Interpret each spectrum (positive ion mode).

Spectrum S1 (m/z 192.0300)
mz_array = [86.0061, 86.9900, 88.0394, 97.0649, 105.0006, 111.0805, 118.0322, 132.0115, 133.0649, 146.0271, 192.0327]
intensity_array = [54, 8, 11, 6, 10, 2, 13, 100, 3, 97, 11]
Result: C6H10NO4S+; most likely C6H9NO4S as [M+H]+. No structure assigned. Estimated probability 0.86. tR 1.8 min.
Peak formulas, by exact mass: 86.0061 C3H4NS+; 86.9900 C3H3OS+; 88.0394 C3H6NO2+; 97.0649 C6H9O+ (loss of HNO3S); 105.0006 C3H5O2S+ (loss of C3H5NO2); 118.0322 C4H8NOS+ (loss of C2H2O3); 132.0115 C4H6NO2S+ (loss of C2H4O2); 146.0271 C5H8NO2S+ (loss of CH2O2); 192.0327 C6H10NO4S+ (precursor)

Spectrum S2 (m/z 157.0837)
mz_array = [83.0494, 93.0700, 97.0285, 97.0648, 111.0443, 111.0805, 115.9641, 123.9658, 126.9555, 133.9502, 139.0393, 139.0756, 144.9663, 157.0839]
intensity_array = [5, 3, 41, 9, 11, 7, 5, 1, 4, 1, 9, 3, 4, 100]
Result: Low-mass fragments fit 111.0443 C6H7O2+, 97.0285 C5H5O2+, 83.0494 C5H7O+. tR 1.9 min.

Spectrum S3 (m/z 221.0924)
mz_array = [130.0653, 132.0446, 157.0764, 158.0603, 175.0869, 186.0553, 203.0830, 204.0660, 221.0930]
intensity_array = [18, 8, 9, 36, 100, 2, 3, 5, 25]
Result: [M+H]+ of C11H12N2O3; best candidate, uncertain: Oxindolylalanine, NC(CC1C(=O)Nc2ccccc21)C(=O)O. Estimated probability 0.64. tR 1.9 min.
Peak formulas, by exact mass: 130.0653 C9H8N+ (loss of C2H5NO3); 132.0446 C8H6NO+ (loss of C3H7NO2); 157.0764 C10H9N2+ (loss of CH2O2 + H2O); 158.0603 C10H8NO+ (loss of CH5NO2); 175.0869 C10H11N2O+ (loss of CH2O2); 204.0660 C11H10NO3+ (loss of NH3); 221.0930 C11H13N2O3+ (precursor)
Structure candidates for C11H12N2O3 [M+H]+, most likely first: Oxindolylalanine, NC(CC1C(=O)Nc2ccccc21)C(=O)O, p=64%; O=C(O)C1CC2c3ccccc3NOC2N1, p=4%; 2-(3-amino-2-oxo-3,4-dihydro-1H-quinolin-4-yl)acetic acid, NC1C(=O)Nc2ccccc2C1CC(=O)O, p=4%; O=C(O)C1CC2(O)c3ccccc3NC2N1, p=3%; something else, p=25%

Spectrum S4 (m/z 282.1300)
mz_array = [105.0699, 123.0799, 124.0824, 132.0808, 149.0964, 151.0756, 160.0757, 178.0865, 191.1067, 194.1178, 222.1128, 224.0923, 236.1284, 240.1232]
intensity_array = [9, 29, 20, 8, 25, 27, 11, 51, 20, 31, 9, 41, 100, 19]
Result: Low-mass fragments fit 132.0808 C9H10N+, 105.0699 C8H9+. tR 1.9 min.

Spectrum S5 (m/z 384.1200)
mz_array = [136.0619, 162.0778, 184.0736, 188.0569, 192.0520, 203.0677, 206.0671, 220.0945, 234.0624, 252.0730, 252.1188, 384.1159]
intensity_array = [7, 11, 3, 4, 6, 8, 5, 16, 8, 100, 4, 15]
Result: Low-mass fragments fit 162.0778 C7H8N5+, 136.0619 C5H6N5+. tR 2.0 min.

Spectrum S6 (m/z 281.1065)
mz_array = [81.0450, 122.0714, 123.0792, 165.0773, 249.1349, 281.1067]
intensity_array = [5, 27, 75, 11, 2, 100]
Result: [M+H]+ of C12H16N4O2S; best candidate, uncertain: Cc1ncc(Cn2c(C)c(CCO)sc2=O)c(N)n1. Estimated probability 0.66. tR 2.0 min.
Peak formulas, by exact mass: 81.0450 C4H5N2+; 122.0714 C6H8N3+; 123.0792 C6H9N3+•; 165.0773 C7H9N4O+; 281.1067 C12H17N4O2S+ (precursor)
Structure candidates for C12H16N4O2S [M+H]+, most likely first: Cc1ncc(Cn2c(C)c(CCO)sc2=O)c(N)n1, p=66%; something else, p=34%

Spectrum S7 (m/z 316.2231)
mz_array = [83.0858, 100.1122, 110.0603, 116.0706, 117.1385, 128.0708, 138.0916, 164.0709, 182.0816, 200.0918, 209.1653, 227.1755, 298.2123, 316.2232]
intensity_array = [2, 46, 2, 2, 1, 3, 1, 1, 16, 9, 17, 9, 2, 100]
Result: Best ion formula, uncertain: C15H30N3O4+. Estimated probability 0.73. tR 2.0 min.
Peak formulas, by exact mass: 100.1122 C6H14N+; 128.0708 C6H10NO2+; 200.0918 C9H14NO4+; 209.1653 C12H21N2O+; 227.1755 C12H23N2O2+ (loss of C3H7NO2); 316.2232 C15H30N3O4+ (precursor)

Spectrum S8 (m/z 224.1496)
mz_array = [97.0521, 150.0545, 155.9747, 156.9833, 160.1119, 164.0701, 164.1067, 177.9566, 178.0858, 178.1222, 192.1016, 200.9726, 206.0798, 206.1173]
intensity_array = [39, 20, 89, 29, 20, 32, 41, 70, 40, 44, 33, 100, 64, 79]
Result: Best ion formula, uncertain: C9H22NO5+. Another ion of the same compound would help confirm this. tR 2.0 min.

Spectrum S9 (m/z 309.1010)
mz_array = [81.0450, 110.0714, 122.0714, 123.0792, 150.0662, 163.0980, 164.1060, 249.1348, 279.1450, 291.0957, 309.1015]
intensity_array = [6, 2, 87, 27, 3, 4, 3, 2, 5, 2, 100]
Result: [M+H]+ of C13H16N4O3S; best candidate, uncertain: cycotiamine, CC(=C1CCOC(=O)S1)N(C=O)Cc1cnc(C)nc1N. Estimated probability 0.53. tR 2.1 min.
Peak formulas, by exact mass: 81.0450 C4H5N2+; 122.0714 C6H8N3+; 123.0792 C6H9N3+•; 163.0980 C8H11N4+; 309.1015 C13H17N4O3S+ (precursor)
Structure candidates for C13H16N4O3S [M+H]+, most likely first: cycotiamine, CC(=C1CCOC(=O)S1)N(C=O)Cc1cnc(C)nc1N, p=53%; something else, p=47%

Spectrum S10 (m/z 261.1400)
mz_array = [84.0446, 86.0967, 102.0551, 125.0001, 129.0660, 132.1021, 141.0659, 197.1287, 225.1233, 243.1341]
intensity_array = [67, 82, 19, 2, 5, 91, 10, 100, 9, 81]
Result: Low-mass fragments fit 132.1021 C6H14NO2+, 129.0660 C5H9N2O2+, 102.0551 C4H8NO2+, 86.0967 C5H12N+, 84.0446 C4H6NO+. Commonly read as 86.0967 (leucine or isoleucine immonium), 84.0446 (glutamate or glutamine fragment), though other structures fit. tR 2.1 min.

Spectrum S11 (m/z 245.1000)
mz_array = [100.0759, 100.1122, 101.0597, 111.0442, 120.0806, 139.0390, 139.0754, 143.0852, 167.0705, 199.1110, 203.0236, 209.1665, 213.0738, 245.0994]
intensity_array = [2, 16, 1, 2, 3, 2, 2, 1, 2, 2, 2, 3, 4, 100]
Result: Precursor loses CH4O to 213.0738. Low-mass fragments fit 143.0852 C11H11+, 139.0390 C7H7O3+, 120.0806 C8H10N+, 101.0597 C5H9O2+, 100.0759 C5H10NO+. Commonly read as 120.0806 (phenylalanine immonium), though other structures fit. tR 2.1 min.

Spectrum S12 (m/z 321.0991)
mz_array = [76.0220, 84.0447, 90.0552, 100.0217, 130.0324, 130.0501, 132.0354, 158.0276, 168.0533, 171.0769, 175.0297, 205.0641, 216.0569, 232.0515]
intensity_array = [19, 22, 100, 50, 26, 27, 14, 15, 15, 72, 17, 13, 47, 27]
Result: Low-mass fragments fit 130.0501 C5H8NO3+, 90.0552 C3H8NO2+, 84.0447 C4H6NO+. Commonly read as 84.0447 (glutamate or glutamine fragment), though other structures fit. tR 2.2 min.

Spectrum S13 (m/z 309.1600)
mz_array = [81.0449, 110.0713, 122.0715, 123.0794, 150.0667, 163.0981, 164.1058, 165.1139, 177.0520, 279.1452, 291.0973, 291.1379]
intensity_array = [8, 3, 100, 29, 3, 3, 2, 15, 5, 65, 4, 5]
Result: Low-mass fragments fit 165.1139 C8H13N4+, 122.0715 C6H8N3+, 81.0449 C4H5N2+. tR 2.2 min.

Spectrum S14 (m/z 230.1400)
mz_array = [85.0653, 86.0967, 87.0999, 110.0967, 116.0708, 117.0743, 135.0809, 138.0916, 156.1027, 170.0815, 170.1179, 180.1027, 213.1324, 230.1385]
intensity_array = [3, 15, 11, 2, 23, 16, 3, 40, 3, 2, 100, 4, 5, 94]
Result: C11H20NO4+; most likely C11H19NO4 as [M+H]+. No structure assigned. Estimated probability 0.79. tR 2.2 min.
Peak formulas, by exact mass: 86.0967 C5H12N+; 116.0708 C5H10NO2+; 138.0916 C8H12NO+ (loss of C3H8O3); 170.1179 C9H16NO2+ (loss of C2H4O2); 180.1027 C10H14NO2+ (loss of CH6O2); 230.1385 C11H20NO4+ (precursor)

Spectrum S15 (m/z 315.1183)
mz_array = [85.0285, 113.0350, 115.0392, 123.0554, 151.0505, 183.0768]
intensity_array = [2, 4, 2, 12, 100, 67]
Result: Tentative formulas, best first: C13H19N2O7+ (100% of fragment height). If right, neutral C13H18N2O7, [M+H]+. If C13H19N2O7+: main product ions: 183.0768 C8H11N2O3+, 151.0505 C7H7N2O2+, 123.0554 C6H7N2O+. Precursor loses C5H8O4 to 183.0768. tR 2.2 min.

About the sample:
Species: Pseudo-nitzschia delicatissima
Mass spectrometer: Q-Exactive
Preparation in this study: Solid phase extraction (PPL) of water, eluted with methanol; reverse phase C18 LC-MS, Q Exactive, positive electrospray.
Extract: unfiltered
Material: culture dissolved organic matter
Project: Pseudonitzschia Metabolomes
Accession: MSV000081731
